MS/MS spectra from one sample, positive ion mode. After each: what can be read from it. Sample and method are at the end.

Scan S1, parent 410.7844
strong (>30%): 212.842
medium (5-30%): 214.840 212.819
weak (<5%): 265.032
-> Likely inorganic or metal-containing ion. Retention 1.6 min.

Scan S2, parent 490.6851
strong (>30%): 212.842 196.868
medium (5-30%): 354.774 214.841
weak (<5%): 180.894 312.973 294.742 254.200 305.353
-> Likely inorganic or metal-containing ion. Retention 1.6 min.

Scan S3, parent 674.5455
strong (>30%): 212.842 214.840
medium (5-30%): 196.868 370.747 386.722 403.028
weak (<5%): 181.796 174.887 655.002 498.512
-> Likely inorganic or metal-containing ion. Retention 1.6 min.

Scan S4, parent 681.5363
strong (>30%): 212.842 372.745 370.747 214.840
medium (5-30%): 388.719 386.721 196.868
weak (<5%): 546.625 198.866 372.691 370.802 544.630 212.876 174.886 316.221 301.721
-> Likely inorganic or metal-containing ion. Retention 1.6 min.

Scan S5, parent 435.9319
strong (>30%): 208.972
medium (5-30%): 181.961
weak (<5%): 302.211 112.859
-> Likely inorganic or metal-containing ion. Retention 1.7 min.

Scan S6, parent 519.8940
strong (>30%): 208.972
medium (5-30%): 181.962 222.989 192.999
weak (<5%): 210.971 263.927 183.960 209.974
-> Likely inorganic or metal-containing ion. Retention 1.7 min.

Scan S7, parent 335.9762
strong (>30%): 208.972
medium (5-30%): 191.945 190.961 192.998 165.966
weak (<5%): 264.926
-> Likely inorganic or metal-containing ion. Retention 1.7 min.

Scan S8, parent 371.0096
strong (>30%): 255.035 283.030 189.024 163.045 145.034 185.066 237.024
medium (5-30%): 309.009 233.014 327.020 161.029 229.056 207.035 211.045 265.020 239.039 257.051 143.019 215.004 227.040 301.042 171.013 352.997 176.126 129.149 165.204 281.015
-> Ranked ion formulas (unconfirmed): C14H12ClN2O6S+ 0.08. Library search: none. Retention 2.8 min.

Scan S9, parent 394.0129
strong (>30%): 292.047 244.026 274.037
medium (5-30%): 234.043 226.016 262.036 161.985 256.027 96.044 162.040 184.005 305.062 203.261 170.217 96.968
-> Fragments with one fitting formula: 162.040 C6H4N5O+, 96.044 C5H6NO+. No confident formula. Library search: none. Retention 3.0 min.

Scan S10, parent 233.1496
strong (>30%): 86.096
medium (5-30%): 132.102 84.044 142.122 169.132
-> C10H21N2O4+; most likely C10H20N2O4 as [M+H]+. No structure assigned. Likely class: Carboxylic acids and derivatives. Retention 4.2 min.
Annotated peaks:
84.044 C4H6NO+
86.096 C5H12N+
132.102 C6H14NO2+
142.122 C8H16NO+ (loss of C2H5NO3)
169.132 C9H17N2O+ (loss of CH2O2 + H2O)

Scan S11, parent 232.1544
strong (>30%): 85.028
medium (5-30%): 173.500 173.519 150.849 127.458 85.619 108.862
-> The ion is C11H22NO4+. Retention 4.5 min.
Annotated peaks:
85.028 C4H5O2+

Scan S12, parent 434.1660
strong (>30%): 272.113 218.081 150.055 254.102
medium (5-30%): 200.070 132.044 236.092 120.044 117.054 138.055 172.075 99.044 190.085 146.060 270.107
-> C18H28NO11+; most likely C18H27NO11 as [M+H]+. No structure assigned. Retention 5.2 min.
Structure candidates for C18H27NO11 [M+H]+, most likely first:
11% O=C(O)c1ccccc1NCC(O)C(OC1OC(CO)C(O)C(O)C1O)C(O)CO (in silico)
6% O=C(O)c1ccccc1NCC(O)C(O)C(O)COC1OC(CO)C(O)C(O)C1O (in silico)
3% O=C(O)c1ccccc1NCC(O)C(O)C(CO)OC1OC(CO)C(O)C(O)C1O (in silico)
80% none of these
Annotated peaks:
99.044 C5H7O2+
117.054 C5H9O3+
120.044 C7H6NO+
132.044 C8H6NO+
138.055 C7H8NO2+
146.060 C9H8NO+
150.055 C8H8NO2+
172.075 C11H10NO+
190.085 C11H12NO2+
200.070 C12H10NO2+
218.081 C12H12NO3+
236.092 C12H14NO4+
254.102 C12H16NO5+

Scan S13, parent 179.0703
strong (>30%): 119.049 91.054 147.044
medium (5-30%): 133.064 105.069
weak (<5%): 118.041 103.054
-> [M+H]+ of C10H10O3; a weak lead is Methyl 4-hydroxycinnamate, COC(=O)C=Cc1ccc(O)cc1 or something close to it. Retention 6.0 min.
Structure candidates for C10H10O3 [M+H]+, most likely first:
34% Methyl 4-hydroxycinnamate, COC(=O)C=Cc1ccc(O)cc1
66% none of these
Annotated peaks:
91.054 C7H7+ (loss of C3H4O3)
105.069 C8H9+ (loss of C2H2O3)
119.049 C8H7O+ (loss of C2H4O2)
133.064 C9H9O+ (loss of CH2O2)
147.044 C9H7O2+ (loss of CH4O)

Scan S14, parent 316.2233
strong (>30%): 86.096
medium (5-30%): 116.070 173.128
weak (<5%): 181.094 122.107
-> C15H30N3O4+; most likely C15H29N3O4 as [M+H]+. No structure assigned. This scan alone may not settle the call. Retention 6.2 min.
Annotated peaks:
86.096 C5H12N+
116.070 C5H10NO2+
173.128 C8H17N2O2+

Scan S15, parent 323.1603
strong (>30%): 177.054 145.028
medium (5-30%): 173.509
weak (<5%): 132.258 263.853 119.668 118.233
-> C16H23N2O5+; most likely C16H22N2O5 as [M+H]+. No structure assigned. Retention 6.8 min.
Structure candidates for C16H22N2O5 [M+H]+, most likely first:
7% Feruloyl lysine, COc1cc(C=CC(=O)NCCCCC(N)C(=O)O)ccc1O (in silico)
3% COc1cc(C=CC(=O)NC(CCCCN)C(=O)O)ccc1O (in silico)
90% none of these
Annotated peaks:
145.028 C9H5O2+
177.054 C10H9O3+

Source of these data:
Instrument: Orbitrap Fusion
Sample metadata: run type: pooled QC; method: HSS T3 reversed-phase LC, positive ESI, Orbitrap Fusion
Study: Sorghum Root Metabolomics
Keywords: Sorghum, root, plant
MassIVE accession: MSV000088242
